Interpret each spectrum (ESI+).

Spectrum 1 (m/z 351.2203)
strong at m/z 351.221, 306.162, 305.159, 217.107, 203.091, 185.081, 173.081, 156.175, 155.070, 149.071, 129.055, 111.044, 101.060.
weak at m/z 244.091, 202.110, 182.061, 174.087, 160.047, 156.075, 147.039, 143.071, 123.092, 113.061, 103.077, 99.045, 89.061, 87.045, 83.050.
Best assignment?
By mass alone: 156.175 C10H22N+, 89.061 C4H9O2+, 87.045 C4H7O2+. Retention 177 s.

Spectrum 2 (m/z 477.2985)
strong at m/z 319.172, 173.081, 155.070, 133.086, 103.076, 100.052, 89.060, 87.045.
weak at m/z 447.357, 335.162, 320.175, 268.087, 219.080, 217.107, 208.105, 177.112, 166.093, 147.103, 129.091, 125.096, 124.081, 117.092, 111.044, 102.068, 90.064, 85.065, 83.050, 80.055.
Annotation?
By mass alone: 89.060 C4H9O2+, 87.045 C4H7O2+. Retention 237 s.

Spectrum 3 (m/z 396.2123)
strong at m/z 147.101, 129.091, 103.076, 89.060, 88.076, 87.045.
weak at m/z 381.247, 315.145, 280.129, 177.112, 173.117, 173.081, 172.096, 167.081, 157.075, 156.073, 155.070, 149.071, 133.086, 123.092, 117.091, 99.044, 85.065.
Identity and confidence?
By mass alone: 89.060 C4H9O2+, 88.076 C4H10NO+, 87.045 C4H7O2+. Tentative formulas, best first: C19H30N3O6+ (score 0.10, explains 95%). Retention 191 s.

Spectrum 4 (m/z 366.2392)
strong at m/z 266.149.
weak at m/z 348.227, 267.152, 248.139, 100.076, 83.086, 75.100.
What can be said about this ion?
Tentative formulas, best first: C19H32N3O4+ (score 0.79, explains 89%); C17H37NO5P+ (score 0.20, explains 80%). The first would be C19H31N3O4 as [M+H]+. Assuming C19H32N3O4+: assigned ions: 348.227 C19H30N3O3+, 266.149 C13H20N3O3+, 248.139 C13H18N3O2+, 100.076 C5H10NO+, 83.086 C6H11+. Retention 245 s.

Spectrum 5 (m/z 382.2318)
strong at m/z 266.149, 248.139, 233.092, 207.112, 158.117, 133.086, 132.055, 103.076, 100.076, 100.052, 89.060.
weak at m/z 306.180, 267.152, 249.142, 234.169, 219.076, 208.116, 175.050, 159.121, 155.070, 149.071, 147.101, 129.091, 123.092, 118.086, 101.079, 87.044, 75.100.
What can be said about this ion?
By mass alone: 118.086 C5H12NO2+, 89.060 C4H9O2+, 87.044 C4H7O2+. Retention 229 s.

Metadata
Species: Homo sapiens
Mass spectrometer: Q Exactive
Preparation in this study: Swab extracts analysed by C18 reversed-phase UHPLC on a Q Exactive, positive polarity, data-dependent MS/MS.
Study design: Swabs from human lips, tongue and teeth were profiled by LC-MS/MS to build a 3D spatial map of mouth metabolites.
Material: mouth swab
Method: C18 RP-UHPLC, Q Exactive, positive mode
Dataset: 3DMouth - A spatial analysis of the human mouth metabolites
